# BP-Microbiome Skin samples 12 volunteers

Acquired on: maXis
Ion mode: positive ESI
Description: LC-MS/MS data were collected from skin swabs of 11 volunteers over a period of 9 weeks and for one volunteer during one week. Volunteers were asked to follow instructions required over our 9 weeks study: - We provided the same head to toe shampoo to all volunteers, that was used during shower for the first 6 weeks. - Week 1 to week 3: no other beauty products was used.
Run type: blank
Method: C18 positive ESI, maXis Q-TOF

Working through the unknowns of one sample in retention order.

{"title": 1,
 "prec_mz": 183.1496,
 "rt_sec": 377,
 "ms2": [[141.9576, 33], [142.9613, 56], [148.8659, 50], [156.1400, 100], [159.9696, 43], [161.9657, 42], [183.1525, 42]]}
The ion is C10H19N2O+. A better scan would help confirm this. Some main peaks are unassigned, so the spectrum may be mixed.

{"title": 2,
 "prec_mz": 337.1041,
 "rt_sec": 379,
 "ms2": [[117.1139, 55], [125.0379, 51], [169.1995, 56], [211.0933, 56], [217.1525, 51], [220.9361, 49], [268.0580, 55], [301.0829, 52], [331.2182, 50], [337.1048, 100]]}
Neutral losses: 2 H2O to 301.0829.

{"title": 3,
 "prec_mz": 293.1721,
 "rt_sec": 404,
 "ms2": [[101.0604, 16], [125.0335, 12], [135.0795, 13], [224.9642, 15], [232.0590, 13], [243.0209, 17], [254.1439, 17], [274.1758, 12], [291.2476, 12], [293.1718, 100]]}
Best ion formula, uncertain: C15H26NaO4+. Another ion of the same compound would help confirm this.
